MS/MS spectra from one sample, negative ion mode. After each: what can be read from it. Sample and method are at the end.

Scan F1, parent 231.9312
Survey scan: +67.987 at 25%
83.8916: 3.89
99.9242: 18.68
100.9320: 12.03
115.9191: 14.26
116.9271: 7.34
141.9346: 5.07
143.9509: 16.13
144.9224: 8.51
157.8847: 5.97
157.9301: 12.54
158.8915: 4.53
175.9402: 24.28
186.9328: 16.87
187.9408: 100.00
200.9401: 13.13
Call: Reads as inorganic or metal-containing ion. (p = 0.80). Retention 38.2 min. Energy setting: 21.5.

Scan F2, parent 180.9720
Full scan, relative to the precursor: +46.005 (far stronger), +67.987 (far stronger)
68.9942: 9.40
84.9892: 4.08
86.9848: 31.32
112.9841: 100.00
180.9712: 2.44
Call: Reads as inorganic or metal-containing ion. (p = 0.80). Retention 38.2 min. Energy setting: 21.5.

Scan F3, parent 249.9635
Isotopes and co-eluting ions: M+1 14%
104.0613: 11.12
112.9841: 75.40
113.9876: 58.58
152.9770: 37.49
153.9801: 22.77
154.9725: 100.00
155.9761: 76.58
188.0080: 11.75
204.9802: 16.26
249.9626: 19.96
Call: Reads as inorganic or metal-containing ion. (p = 0.80). Retention 38.2 min. Energy setting: 21.5.

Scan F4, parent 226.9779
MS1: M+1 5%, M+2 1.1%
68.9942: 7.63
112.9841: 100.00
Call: Reads as inorganic or metal-containing ion. A better scan would help confirm this. (p = 0.78). Retention 38.3 min. Energy setting: 21.5.

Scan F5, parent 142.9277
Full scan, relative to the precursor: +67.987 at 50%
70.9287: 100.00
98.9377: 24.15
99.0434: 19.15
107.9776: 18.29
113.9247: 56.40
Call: Reads as inorganic or metal-containing ion. (p = 0.65). Retention 38.2 min. Energy setting: 21.5.

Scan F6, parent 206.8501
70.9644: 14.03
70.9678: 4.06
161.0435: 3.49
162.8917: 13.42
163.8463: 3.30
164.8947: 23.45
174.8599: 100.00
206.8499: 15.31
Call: Reads as inorganic or metal-containing ion. (p = 0.80). Retention 38.2 min. Energy setting: 21.5.

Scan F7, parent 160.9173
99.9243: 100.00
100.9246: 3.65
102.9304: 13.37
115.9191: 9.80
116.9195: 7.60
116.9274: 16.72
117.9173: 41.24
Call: Reads as inorganic or metal-containing ion. (p = 0.80) The spectrum may be mixed. Retention 38.3 min. Energy setting: 21.5.

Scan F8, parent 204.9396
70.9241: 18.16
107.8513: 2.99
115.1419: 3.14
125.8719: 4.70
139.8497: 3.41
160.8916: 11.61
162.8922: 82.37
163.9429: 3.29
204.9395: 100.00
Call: Reads as inorganic or metal-containing ion. (p = 0.80). Retention 38.3 min. Energy setting: 21.5.

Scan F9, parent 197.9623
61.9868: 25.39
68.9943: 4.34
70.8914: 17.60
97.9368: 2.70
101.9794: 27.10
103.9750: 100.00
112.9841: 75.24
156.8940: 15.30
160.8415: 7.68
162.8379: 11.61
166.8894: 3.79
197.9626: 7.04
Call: Reads as inorganic or metal-containing ion. (p = 0.80). Retention 38.2 min. Energy setting: 21.5.

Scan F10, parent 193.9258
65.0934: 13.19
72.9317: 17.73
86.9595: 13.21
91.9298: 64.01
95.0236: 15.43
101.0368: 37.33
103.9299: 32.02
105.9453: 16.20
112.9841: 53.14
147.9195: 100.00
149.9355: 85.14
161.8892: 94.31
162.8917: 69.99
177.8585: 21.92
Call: Reads as inorganic or metal-containing ion. (p = 0.80) The spectrum may be mixed. Retention 38.3 min. Energy setting: 21.5.

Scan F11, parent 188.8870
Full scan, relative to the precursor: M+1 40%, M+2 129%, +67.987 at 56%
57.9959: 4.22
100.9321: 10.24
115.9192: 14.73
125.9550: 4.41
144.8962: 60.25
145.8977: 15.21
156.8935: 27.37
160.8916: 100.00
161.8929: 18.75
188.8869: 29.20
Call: Reads as inorganic or metal-containing ion. (p = 0.80). Retention 38.3 min. Energy setting: 21.5.

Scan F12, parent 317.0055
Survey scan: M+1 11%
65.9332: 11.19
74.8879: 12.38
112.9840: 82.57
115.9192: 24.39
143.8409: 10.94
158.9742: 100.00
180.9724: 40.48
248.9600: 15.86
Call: Reads as inorganic or metal-containing ion. (p = 0.80). Retention 38.3 min. Energy setting: 21.5.

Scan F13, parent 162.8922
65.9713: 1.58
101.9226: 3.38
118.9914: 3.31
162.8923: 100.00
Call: Reads as inorganic or metal-containing ion. A better scan would help confirm this. (p = 0.78). Retention 38.2 min. Energy setting: 21.5.

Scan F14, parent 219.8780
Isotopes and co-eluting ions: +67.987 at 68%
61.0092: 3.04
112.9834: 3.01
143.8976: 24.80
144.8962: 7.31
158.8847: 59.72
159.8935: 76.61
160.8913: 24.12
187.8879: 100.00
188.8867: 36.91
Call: Reads as inorganic or metal-containing ion. (p = 0.80). Retention 38.2 min. Energy setting: 21.5.

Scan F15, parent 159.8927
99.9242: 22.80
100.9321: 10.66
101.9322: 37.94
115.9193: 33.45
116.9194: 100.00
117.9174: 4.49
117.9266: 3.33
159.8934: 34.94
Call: Reads as inorganic or metal-containing ion. (p = 0.80) The spectrum may be mixed. Retention 38.3 min. Energy setting: 21.5.

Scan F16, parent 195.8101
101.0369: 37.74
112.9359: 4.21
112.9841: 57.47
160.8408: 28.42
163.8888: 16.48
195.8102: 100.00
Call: Reads as inorganic or metal-containing ion. (p = 0.80). Retention 38.2 min. Energy setting: 21.5.

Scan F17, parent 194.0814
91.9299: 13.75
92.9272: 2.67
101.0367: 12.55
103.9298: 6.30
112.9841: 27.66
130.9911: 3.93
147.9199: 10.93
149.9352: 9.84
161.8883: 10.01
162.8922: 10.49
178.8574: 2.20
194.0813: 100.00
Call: Reads as inorganic or metal-containing ion. A better scan would help confirm this. (p = 0.78) The spectrum may be mixed. Retention 38.2 min. Energy setting: 21.5.

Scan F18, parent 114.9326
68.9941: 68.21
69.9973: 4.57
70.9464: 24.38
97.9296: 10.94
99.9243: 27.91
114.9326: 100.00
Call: Reads as inorganic or metal-containing ion. (p = 0.80) The spectrum may be mixed. Retention 38.2 min. Energy setting: 21.5.

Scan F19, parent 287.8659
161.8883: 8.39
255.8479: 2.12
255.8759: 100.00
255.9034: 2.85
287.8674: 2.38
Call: Reads as inorganic or metal-containing ion. A better scan would help confirm this. (p = 0.78). Retention 38.2 min. Energy setting: 21.5.

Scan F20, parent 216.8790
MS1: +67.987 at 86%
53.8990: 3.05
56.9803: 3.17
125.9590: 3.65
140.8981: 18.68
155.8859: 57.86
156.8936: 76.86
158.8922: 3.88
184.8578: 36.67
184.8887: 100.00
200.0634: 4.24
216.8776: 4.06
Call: Reads as inorganic or metal-containing ion. (p = 0.80). Retention 38.2 min. Energy setting: 21.5.

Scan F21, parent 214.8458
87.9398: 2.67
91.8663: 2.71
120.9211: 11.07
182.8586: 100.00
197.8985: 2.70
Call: Reads as inorganic or metal-containing ion. (p = 0.65) The spectrum may be mixed. Retention 38.3 min. Energy setting: 21.5.

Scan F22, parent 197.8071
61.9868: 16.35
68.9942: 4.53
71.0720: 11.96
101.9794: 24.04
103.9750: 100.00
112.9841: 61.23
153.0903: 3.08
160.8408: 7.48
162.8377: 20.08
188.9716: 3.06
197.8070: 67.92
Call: Reads as inorganic or metal-containing ion. (p = 0.80) The spectrum may be mixed. Retention 38.3 min. Energy setting: 21.5.

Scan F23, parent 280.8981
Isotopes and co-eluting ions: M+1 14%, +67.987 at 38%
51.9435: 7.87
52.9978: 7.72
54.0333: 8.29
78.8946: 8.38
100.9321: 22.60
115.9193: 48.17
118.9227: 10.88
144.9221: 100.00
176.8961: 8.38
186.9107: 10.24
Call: Reads as inorganic or metal-containing ion. (p = 0.80). Retention 38.3 min. Energy setting: 21.5.

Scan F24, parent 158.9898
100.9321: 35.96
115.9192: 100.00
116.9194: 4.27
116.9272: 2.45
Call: Reads as inorganic or metal-containing ion. (p = 0.80) The spectrum may be mixed. Retention 38.2 min. Energy setting: 21.5.

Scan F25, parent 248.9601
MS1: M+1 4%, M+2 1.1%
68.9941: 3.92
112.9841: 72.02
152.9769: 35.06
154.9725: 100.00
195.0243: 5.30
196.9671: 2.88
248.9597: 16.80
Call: Reads as inorganic or metal-containing ion. (p = 0.80). Retention 38.3 min. Energy setting: 21.5.

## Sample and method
Source: Solanum lycopersicum
Mass spectrometer: Thermo Q Exactive Plus Orbitrap
Treatment: hypoxia (48 h waterlogging)
Material: roots
Strain: Moneymaker
Method: C30 reversed phase, negative mode
Extract: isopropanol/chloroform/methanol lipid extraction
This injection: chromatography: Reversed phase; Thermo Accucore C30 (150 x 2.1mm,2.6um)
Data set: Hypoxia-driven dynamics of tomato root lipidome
